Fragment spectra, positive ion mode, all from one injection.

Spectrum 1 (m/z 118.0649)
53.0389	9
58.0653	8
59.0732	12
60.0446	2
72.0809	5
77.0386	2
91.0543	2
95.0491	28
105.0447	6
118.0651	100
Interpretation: The ion is C8H8N+. Observed at 6.7 min.

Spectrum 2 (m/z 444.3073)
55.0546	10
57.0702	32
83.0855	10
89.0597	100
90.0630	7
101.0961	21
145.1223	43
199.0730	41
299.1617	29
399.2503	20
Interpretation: Tentative composition C20H47NO7P+. Estimated probability 0.51. Observed at 6.7 min.
Annotated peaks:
55.0546 = C4H7+
57.0702 = C4H9+
83.0855 = C6H11+
89.0597 = C4H9O2+
101.0961 = C6H13O+
145.1223 = C8H17O2+
199.0730 = C6H16O5P+
299.1617 = C12H28O6P+
399.2503 = C18H40O7P+ (loss of C2H7N)

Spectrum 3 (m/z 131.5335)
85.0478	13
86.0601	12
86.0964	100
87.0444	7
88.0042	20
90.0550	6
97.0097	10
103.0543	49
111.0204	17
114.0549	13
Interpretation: No formula scored well. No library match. Observed at 6.7 min.

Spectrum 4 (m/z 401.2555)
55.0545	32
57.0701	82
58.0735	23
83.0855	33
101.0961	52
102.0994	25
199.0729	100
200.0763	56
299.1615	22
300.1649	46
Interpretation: Low-mass fragments fit 101.0961 C6H13O+, 83.0855 C6H11+, 57.0701 C4H9+, 55.0545 C4H7+. No formula scored well. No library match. Observed at 6.7 min.

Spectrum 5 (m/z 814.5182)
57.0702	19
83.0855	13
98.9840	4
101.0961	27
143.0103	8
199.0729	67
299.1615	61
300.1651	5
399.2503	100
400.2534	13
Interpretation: [2M+NH4]+ of C18H39O7P; best candidate, uncertain: Tri(butoxyethyl)phosphate, CCCCOCCOP(=O)(OCCOCCCC)OCCOCCCC. Another ion of the same compound would help confirm this. Estimated probability 0.50. Observed at 6.7 min.
Annotated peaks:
57.0702 = C4H9+
83.0855 = C6H11+
101.0961 = C6H13O+
143.0103 = C2H8O5P+
199.0729 = C6H16O5P+
299.1615 = C12H28O6P+
399.2503 = C18H40O7P+

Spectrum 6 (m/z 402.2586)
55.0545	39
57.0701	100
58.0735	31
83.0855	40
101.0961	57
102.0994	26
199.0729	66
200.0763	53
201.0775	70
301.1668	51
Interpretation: Low-mass fragments fit 101.0961 C6H13O+, 83.0855 C6H11+, 57.0701 C4H9+, 55.0545 C4H7+. No formula scored well. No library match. Observed at 6.7 min.

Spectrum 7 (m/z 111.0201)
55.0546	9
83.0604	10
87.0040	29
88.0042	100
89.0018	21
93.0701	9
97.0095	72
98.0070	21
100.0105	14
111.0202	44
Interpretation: No formula scored well. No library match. Observed at 6.8 min.

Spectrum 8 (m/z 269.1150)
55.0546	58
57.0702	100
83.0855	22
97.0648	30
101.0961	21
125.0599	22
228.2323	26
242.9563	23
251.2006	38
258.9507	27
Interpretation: Low-mass fragments fit 125.0599 C7H9O2+, 101.0961 C6H13O+, 97.0648 C6H9O+, 83.0855 C6H11+, 57.0702 C4H9+, 55.0546 C4H7+. No formula scored well. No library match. Observed at 6.8 min.

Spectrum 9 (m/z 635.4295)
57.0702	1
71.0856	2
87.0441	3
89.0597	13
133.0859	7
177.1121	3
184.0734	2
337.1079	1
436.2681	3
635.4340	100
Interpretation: Low-mass fragments fit 133.0859 C6H13O3+, 89.0597 C4H9O2+, 87.0441 C4H7O2+, 71.0856 C5H11+, 57.0702 C4H9+. Commonly read as 133.0859 (polyethylene glycol unit), 89.0597 (polyethylene glycol unit), though other structures fit. No formula scored well. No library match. Observed at 6.8 min.

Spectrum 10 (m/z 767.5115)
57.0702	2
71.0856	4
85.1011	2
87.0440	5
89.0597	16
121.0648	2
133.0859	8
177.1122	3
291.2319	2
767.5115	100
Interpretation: C37H76NaO14+; most likely C37H76O14 as [M+Na]+. No structure assigned. Another ion of the same compound would help confirm this. Estimated probability 0.79. Observed at 6.8 min.
Annotated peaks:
57.0702 = C4H9+
71.0856 = C5H11+
85.1011 = C6H13+
87.0440 = C4H7O2+
89.0597 = C4H9O2+
121.0648 = C8H9O+
133.0859 = C6H13O3+
177.1122 = C8H17O4+
291.2319 = C19H31O2+
767.5115 = precursor

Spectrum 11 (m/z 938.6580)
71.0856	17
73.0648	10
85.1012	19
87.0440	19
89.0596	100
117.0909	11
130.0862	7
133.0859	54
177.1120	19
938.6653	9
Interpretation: Tentatively CCCCCCCCCCCOCCOCCOCCOCCOCCOCCOCCOCCOCCOCCOCCOCCOCCOCCOCCOCCOCCO or a related isomer (C45H92O18, [M+NH4]+). Likely class: Organooxygen compounds. Estimated probability 0.51. Observed at 6.8 min.
Annotated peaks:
71.0856 = C5H11+
73.0648 = C4H9O+
85.1012 = C6H13+
87.0440 = C4H7O2+
89.0596 = C4H9O2+
117.0909 = C6H13O2+
133.0859 = C6H13O3+
177.1120 = C8H17O4+
938.6653 = precursor
Ranked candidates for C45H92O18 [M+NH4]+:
CCCCCCCCCCCOCCOCCOCCOCCOCCOCCOCCOCCOCCOCCOCCOCCOCCOCCOCCOCCOCCO 0.51
something else 0.49

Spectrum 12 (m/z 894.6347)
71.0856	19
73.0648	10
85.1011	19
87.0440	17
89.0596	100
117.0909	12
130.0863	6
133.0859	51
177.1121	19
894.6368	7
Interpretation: Tentatively CCCCCCCCCCCOCCOCCOCCOCCOCCOCCOCCOCCOCCOCCOCCOCCOCCOCCOCCOCCO or a related isomer (C43H88O17, [M+NH4]+). Likely class: Organooxygen compounds. Estimated probability 0.70. Observed at 6.8 min.
Annotated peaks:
71.0856 = C5H11+
73.0648 = C4H9O+
85.1011 = C6H13+
87.0440 = C4H7O2+
89.0596 = C4H9O2+
117.0909 = C6H13O2+
133.0859 = C6H13O3+
177.1121 = C8H17O4+
894.6368 = precursor
Ranked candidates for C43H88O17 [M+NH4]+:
CCCCCCCCCCCOCCOCCOCCOCCOCCOCCOCCOCCOCCOCCOCCOCCOCCOCCOCCOCCO 0.70
something else 0.30

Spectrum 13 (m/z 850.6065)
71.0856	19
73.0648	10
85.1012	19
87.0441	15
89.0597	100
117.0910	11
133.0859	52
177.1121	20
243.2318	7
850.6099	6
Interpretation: Tentatively CCCCCCCCCCCOCCOCCOCCOCCOCCOCCOCCOCCOCCOCCOCCOCCOCCOCCOCCO or a related isomer (C41H84O16, [M+NH4]+). Likely class: Organooxygen compounds. Estimated probability 0.52. Observed at 6.8 min.
Annotated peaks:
71.0856 = C5H11+
73.0648 = C4H9O+
85.1012 = C6H13+
87.0441 = C4H7O2+
89.0597 = C4H9O2+
117.0910 = C6H13O2+
133.0859 = C6H13O3+
177.1121 = C8H17O4+
243.2318 = C15H31O2+
850.6099 = precursor
Ranked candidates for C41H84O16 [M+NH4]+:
CCCCCCCCCCCOCCOCCOCCOCCOCCOCCOCCOCCOCCOCCOCCOCCOCCOCCOCCO 0.40
something else 0.60

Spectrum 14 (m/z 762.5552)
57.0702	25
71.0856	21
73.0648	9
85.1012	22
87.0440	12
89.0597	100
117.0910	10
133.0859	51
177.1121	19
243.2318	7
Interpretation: C37H80NO14+; most likely C37H76O14 as [M+NH4]+. No structure assigned. Likely class: Organooxygen compounds. Estimated probability 0.88. Observed at 6.8 min.
Annotated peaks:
57.0702 = C4H9+
71.0856 = C5H11+
73.0648 = C4H9O+
85.1012 = C6H13+
87.0440 = C4H7O2+
89.0597 = C4H9O2+
117.0910 = C6H13O2+
133.0859 = C6H13O3+
177.1121 = C8H17O4+
243.2318 = C15H31O2+
Ranked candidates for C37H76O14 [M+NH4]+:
CCCCCCCCCCCOCCOCCOCCOCCOCCOCCOCCOCCOCCOCCOCCOCCOCCO 0.46
something else 0.54

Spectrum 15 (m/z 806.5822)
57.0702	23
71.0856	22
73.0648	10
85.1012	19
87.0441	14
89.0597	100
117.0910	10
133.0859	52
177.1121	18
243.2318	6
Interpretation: Tentatively CCCCCCCCCCCOCCOCCOCCOCCOCCOCCOCCOCCOCCOCCOCCOCCOCCOCCO or a related isomer (C39H80O15, [M+NH4]+). Likely class: Organooxygen compounds. Estimated probability 0.52. Observed at 6.8 min.
Annotated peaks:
57.0702 = C4H9+
71.0856 = C5H11+
73.0648 = C4H9O+
85.1012 = C6H13+
87.0441 = C4H7O2+
89.0597 = C4H9O2+
117.0910 = C6H13O2+
133.0859 = C6H13O3+
177.1121 = C8H17O4+
243.2318 = C15H31O2+
Ranked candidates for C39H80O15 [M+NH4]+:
CCCCCCCCCCCOCCOCCOCCOCCOCCOCCOCCOCCOCCOCCOCCOCCOCCOCCO 0.38
something else 0.62

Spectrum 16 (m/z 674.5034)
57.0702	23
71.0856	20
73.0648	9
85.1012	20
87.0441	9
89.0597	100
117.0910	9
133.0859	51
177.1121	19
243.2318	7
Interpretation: Tentatively CCCCCCCCCCCOCCOCCOCCOCCOCCOCCOCCOCCOCCOCCOCCO or a related isomer (C33H68O12, [M+NH4]+). Likely class: Organooxygen compounds. Estimated probability 0.60. Observed at 6.8 min.
Annotated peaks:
57.0702 = C4H9+
71.0856 = C5H11+
73.0648 = C4H9O+
85.1012 = C6H13+
87.0441 = C4H7O2+
89.0597 = C4H9O2+
117.0910 = C6H13O2+
133.0859 = C6H13O3+
177.1121 = C8H17O4+
243.2318 = C15H31O2+
Ranked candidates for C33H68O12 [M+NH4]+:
CCCCCCCCCCCOCCOCCOCCOCCOCCOCCOCCOCCOCCOCCOCCO 0.60
something else 0.40

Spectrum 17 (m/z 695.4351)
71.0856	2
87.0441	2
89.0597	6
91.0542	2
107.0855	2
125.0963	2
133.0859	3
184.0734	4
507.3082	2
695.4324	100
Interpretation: Tentative formulas, best first: C38H63O11+ 0.86. Top candidate: [M+H]+ of C38H62O11. Under C38H63O11+: main product ions: 125.0963 C8H13O+, 107.0855 C8H11+, 91.0542 C7H7+, 87.0441 C4H7O2+, 71.0856 C5H11+. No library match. Observed at 6.9 min.

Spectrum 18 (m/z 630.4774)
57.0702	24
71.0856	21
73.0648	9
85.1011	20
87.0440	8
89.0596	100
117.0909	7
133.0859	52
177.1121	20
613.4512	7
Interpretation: Tentatively CCCCCCCCCCCOCCOCCOCCOCCOCCOCCOCCOCCOCCOCCO or a related isomer (C31H64O11, [M+NH4]+). Likely class: Organooxygen compounds. Estimated probability 0.60. Observed at 6.9 min.
Annotated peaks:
57.0702 = C4H9+
71.0856 = C5H11+
73.0648 = C4H9O+
85.1011 = C6H13+
87.0440 = C4H7O2+
89.0596 = C4H9O2+
117.0909 = C6H13O2+
133.0859 = C6H13O3+
177.1121 = C8H17O4+
613.4512 = C31H65O11+ (loss of NH3)
Ranked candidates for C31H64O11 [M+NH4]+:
CCCCCCCCCCCOCCOCCOCCOCCOCCOCCOCCOCCOCCOCCO 0.60
something else 0.40

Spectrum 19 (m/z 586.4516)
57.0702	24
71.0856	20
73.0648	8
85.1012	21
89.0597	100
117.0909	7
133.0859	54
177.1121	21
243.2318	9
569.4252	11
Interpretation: Tentatively CCCCCCCCCCCOCCOCCOCCOCCOCCOCCOCCOCCOCCO or a related isomer (C29H60O10, [M+NH4]+). Likely class: Organooxygen compounds. Estimated probability 0.62. Observed at 6.9 min.
Annotated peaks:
57.0702 = C4H9+
71.0856 = C5H11+
73.0648 = C4H9O+
85.1012 = C6H13+
89.0597 = C4H9O2+
117.0909 = C6H13O2+
133.0859 = C6H13O3+
177.1121 = C8H17O4+
243.2318 = C15H31O2+
569.4252 = C29H61O10+ (loss of NH3)
Ranked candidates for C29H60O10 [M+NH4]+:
CCCCCCCCCCCOCCOCCOCCOCCOCCOCCOCCOCCOCCO 0.62
something else 0.38

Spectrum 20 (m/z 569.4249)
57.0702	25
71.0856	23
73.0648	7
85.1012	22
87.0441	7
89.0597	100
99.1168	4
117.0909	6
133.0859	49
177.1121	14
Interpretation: Tentatively CCCCCCCCCCCOCCOCCOCCOCCOCCOCCOCCOCCOCCO or a related isomer (C29H60O10, [M+H]+). Likely class: Organooxygen compounds. Estimated probability 0.53. Observed at 6.9 min.
Annotated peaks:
57.0702 = C4H9+
71.0856 = C5H11+
73.0648 = C4H9O+
85.1012 = C6H13+
87.0441 = C4H7O2+
89.0597 = C4H9O2+
117.0909 = C6H13O2+
133.0859 = C6H13O3+
177.1121 = C8H17O4+
Ranked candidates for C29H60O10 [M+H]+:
CCCCCCCCCCCOCCOCCOCCOCCOCCOCCOCCOCCOCCO 0.53
something else 0.47

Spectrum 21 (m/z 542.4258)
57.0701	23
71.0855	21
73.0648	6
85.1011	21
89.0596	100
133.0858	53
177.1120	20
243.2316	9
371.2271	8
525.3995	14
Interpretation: Tentatively CCCCCCCCCCCOCCOCCOCCOCCOCCOCCOCCOCCO or a related isomer (C27H56O9, [M+NH4]+). Likely class: Organooxygen compounds. Estimated probability 0.60. Observed at 6.9 min.
Annotated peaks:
57.0701 = C4H9+
71.0855 = C5H11+
73.0648 = C4H9O+
85.1011 = C6H13+
89.0596 = C4H9O2+
133.0858 = C6H13O3+
177.1120 = C8H17O4+
243.2316 = C15H31O2+
371.2271 = C16H35O9+
525.3995 = C27H57O9+ (loss of NH3)
Ranked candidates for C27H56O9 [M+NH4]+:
CCCCCCCCCCCOCCOCCOCCOCCOCCOCCOCCOCCO 0.60
something else 0.40

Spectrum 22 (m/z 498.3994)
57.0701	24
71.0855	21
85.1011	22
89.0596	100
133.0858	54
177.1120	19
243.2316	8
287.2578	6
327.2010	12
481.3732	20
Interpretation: Tentatively CCCCCCCCCCCOCCOCCOCCOCCOCCOCCOCCO or a related isomer (C25H52O8, [M+NH4]+). Likely class: Organooxygen compounds. Estimated probability 0.54. Observed at 6.9 min.
Annotated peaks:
57.0701 = C4H9+
71.0855 = C5H11+
85.1011 = C6H13+
89.0596 = C4H9O2+
133.0858 = C6H13O3+
177.1120 = C8H17O4+
243.2316 = C15H31O2+
327.2010 = C14H31O8+
481.3732 = C25H53O8+ (loss of NH3)
Ranked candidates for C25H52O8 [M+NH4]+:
CCCCCCCCCCCOCCOCCOCCOCCOCCOCCOCCO 0.54
something else 0.46

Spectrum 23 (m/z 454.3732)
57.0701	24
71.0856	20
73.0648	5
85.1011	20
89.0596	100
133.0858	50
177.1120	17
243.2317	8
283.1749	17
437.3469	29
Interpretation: Tentatively CCCCCCCCCCCOCCOCCOCCOCCOCCOCCO or a related isomer (C23H48O7, [M+NH4]+). Likely class: Organooxygen compounds. Estimated probability 0.67. Observed at 6.9 min.
Annotated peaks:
57.0701 = C4H9+
71.0856 = C5H11+
73.0648 = C4H9O+
85.1011 = C6H13+
89.0596 = C4H9O2+
133.0858 = C6H13O3+
177.1120 = C8H17O4+
243.2317 = C15H31O2+
283.1749 = C12H27O7+
437.3469 = C23H49O7+ (loss of NH3)
Ranked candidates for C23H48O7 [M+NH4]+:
CCCCCCCCCCCOCCOCCOCCOCCOCCOCCO 0.67
something else 0.33

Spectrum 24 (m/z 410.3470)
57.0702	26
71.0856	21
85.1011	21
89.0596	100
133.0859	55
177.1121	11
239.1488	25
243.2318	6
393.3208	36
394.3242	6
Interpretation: Tentatively 2-[2-[2-[2-(2-undecoxyethoxy)ethoxy]ethoxy]ethoxy]ethanol, CCCCCCCCCCCOCCOCCOCCOCCOCCO or a related isomer (C21H44O6, [M+NH4]+). Likely class: Organooxygen compounds. Estimated probability 0.57. Observed at 6.9 min.
Annotated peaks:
57.0702 = C4H9+
71.0856 = C5H11+
85.1011 = C6H13+
239.1488 = C10H23O6+
393.3208 = C21H45O6+ (loss of NH3)
Ranked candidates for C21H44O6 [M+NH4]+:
2-[2-[2-[2-(2-undecoxyethoxy)ethoxy]ethoxy]ethoxy]ethanol, CCCCCCCCCCCOCCOCCOCCOCCOCCO 0.57
CC(C)CCCCCCCCOCCOCCOCCOCCOCCO 0.06
CCCCCCCC(C)CCOCCOCCOCCOCCOCCO 0.05
CCC(C)CCCCCCCOCCOCCOCCOCCOCCO 0.05
something else 0.27

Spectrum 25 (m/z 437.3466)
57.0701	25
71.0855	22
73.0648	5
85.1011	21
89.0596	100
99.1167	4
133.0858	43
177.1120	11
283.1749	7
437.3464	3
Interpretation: Tentatively CCCCCCCCCCCOCCOCCOCCOCCOCCOCCO or a related isomer (C23H48O7, [M+H]+). Likely class: Organooxygen compounds. Estimated probability 0.60. Observed at 6.9 min.
Annotated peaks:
57.0701 = C4H9+
71.0855 = C5H11+
73.0648 = C4H9O+
85.1011 = C6H13+
89.0596 = C4H9O2+
133.0858 = C6H13O3+
177.1120 = C8H17O4+
283.1749 = C12H27O7+
437.3464 = precursor
Ranked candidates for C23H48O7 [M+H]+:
CCCCCCCCCCCOCCOCCOCCOCCOCCOCCO 0.60
something else 0.40

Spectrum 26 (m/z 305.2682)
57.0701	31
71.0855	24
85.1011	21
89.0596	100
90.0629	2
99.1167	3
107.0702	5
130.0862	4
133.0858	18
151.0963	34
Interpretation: [M+H]+ of C17H36O4; probably 2-[2-(2-undecoxyethoxy)ethoxy]ethanol, CCCCCCCCCCCOCCOCCOCCO or a near isomer. Likely class: Organooxygen compounds. Estimated probability 0.71. Observed at 6.9 min.
Annotated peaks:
57.0701 = C4H9+
71.0855 = C5H11+
85.1011 = C6H13+
107.0702 = C4H11O3+
151.0963 = C6H15O4+
Ranked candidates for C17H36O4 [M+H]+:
2-[2-(2-undecoxyethoxy)ethoxy]ethanol, CCCCCCCCCCCOCCOCCOCCO 0.71
2-[2-[2-(2-methyldecoxy)ethoxy]ethoxy]ethanol, CCCCCCCCC(C)COCCOCCOCCO 0.04
something else 0.25

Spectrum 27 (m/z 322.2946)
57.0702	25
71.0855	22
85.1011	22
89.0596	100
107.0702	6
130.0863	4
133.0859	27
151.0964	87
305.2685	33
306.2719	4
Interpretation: [M+NH4]+ of C17H36O4; probably 2-[2-(2-undecoxyethoxy)ethoxy]ethanol, CCCCCCCCCCCOCCOCCOCCO or a near isomer. Likely class: Organooxygen compounds. Estimated probability 0.72. Observed at 6.9 min.
Annotated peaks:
57.0702 = C4H9+
71.0855 = C5H11+
85.1011 = C6H13+
107.0702 = C4H11O3+
151.0964 = C6H15O4+
305.2685 = C17H37O4+ (loss of NH3)
Ranked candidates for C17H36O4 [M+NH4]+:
2-[2-(2-undecoxyethoxy)ethoxy]ethanol, CCCCCCCCCCCOCCOCCOCCO 0.72
something else 0.28

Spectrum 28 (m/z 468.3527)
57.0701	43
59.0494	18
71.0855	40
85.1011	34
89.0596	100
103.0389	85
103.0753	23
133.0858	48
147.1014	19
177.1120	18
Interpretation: Tentatively CCCCCCCCCCCOCCOCCOCCOCCOCCOCC(=O)O or a related isomer (C23H46O8, [M+NH4]+). Estimated probability 0.56. Observed at 6.9 min.
Annotated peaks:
57.0701 = C4H9+
59.0494 = C3H7O+
71.0855 = C5H11+
85.1011 = C6H13+
89.0596 = C4H9O2+
103.0389 = C4H7O3+
103.0753 = C5H11O2+
133.0858 = C6H13O3+
147.1014 = C7H15O3+
177.1120 = C8H17O4+
Ranked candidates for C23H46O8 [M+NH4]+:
CCCCCCCCCCCOCCOCCOCCOCCOCCOCC(=O)O 0.56
something else 0.44

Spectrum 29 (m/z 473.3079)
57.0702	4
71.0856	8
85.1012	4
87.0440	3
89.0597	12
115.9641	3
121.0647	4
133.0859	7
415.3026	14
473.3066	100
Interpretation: Tentatively CCCCCCCCCCCOCCOCCOCCOCCOCCOCC(=O)O or a related isomer (C23H46O8, [M+Na]+). Another ion of the same compound would help confirm this. Estimated probability 0.51. Observed at 6.9 min.
Annotated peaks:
57.0702 = C4H9+
71.0856 = C5H11+
85.1012 = C6H13+
87.0440 = C4H7O2+
89.0597 = C4H9O2+
121.0647 = C8H9O+
133.0859 = C6H13O3+
415.3026 = C21H44NaO6+ (loss of C2H2O2)
473.3066 = precursor

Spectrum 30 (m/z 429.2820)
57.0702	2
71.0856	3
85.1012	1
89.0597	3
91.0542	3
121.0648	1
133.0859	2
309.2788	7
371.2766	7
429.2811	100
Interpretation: C21H42NaO7+; most likely C21H42O7 as [M+Na]+. No structure assigned. Another ion of the same compound would help confirm this. Estimated probability 0.90. Observed at 7.0 min.
Annotated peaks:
57.0702 = C4H9+
71.0856 = C5H11+
85.1012 = C6H13+
89.0597 = C4H9O2+
91.0542 = C7H7+
121.0648 = C8H9O+
133.0859 = C6H13O3+
309.2788 = C20H37O2+
371.2766 = C19H40NaO5+ (loss of C2H2O2)
429.2811 = precursor

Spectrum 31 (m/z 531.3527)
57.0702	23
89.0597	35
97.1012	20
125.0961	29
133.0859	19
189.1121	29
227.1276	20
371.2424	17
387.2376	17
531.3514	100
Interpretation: Tentative composition C28H51O9+. Observed at 7.0 min.
Annotated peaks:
57.0702 = C4H9+
89.0597 = C4H9O2+
97.1012 = C7H13+
125.0961 = C8H13O+
133.0859 = C6H13O3+
189.1121 = C9H17O4+
227.1276 = C12H19O4+
371.2424 = C20H35O6+
387.2376 = C20H35O7+
531.3514 = precursor

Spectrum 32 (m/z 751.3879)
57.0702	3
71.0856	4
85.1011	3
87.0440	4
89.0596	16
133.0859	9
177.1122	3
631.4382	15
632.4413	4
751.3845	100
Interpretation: Low-mass fragments fit 133.0859 C6H13O3+, 89.0596 C4H9O2+, 87.0440 C4H7O2+, 85.1011 C6H13+, 71.0856 C5H11+, 57.0702 C4H9+. Commonly read as 133.0859 (polyethylene glycol unit), 89.0596 (polyethylene glycol unit), though other structures fit. No formula scored well. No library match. Observed at 7.0 min.

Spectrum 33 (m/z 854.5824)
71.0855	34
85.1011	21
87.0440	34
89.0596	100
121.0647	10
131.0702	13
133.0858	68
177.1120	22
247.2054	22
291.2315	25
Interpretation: Tentatively CCCCCCCCCc1ccc(OCCOCCOCCOCCOCCOCCOCCOCCOCCOCCOCCOCCOCCOCCO)cc1 or a related isomer (C43H80O15, [M+NH4]+). Likely class: Phenol ethers. Estimated probability 0.52. Observed at 7.0 min.
Annotated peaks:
71.0855 = C5H11+
85.1011 = C6H13+
87.0440 = C4H7O2+
89.0596 = C4H9O2+
121.0647 = C8H9O+
131.0702 = C6H11O3+
133.0858 = C6H13O3+
177.1120 = C8H17O4+
247.2054 = C17H27O+
291.2315 = C19H31O2+
Ranked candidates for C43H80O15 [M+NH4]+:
CCCCCCCCCc1ccc(OCCOCCOCCOCCOCCOCCOCCOCCOCCOCCOCCOCCOCCOCCO)cc1 0.33
CCC(C)CCC(CC)c1ccc(OCCOCCOCCOCCOCCOCCOCCOCCOCCOCCOCCOCCOCCOCCO)cc1 0.06
CCCCCCC(C)(C)c1ccc(OCCOCCOCCOCCOCCOCCOCCOCCOCCOCCOCCOCCOCCOCCO)cc1 0.04
something else 0.57

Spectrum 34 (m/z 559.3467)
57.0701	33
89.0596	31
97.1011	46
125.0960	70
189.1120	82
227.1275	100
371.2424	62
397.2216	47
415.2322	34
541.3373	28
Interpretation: Tentative composition C29H51O10+. Observed at 7.0 min.
Annotated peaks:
57.0701 = C4H9+
89.0596 = C4H9O2+
97.1011 = C7H13+
125.0960 = C8H13O+
189.1120 = C9H17O4+
227.1275 = C12H19O4+
371.2424 = C20H35O6+
397.2216 = C21H33O7+
415.2322 = C21H35O8+
541.3373 = C29H49O9+ (loss of H2O)

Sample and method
Source given for the study: built environment
MS platform: Q Exactive
Sample: surface location: floor_Lab; extract: 50% ethanol; material: linoleum surface swab; setting: research building; method: C18 positive ESI Q Exactive Plus
Dataset: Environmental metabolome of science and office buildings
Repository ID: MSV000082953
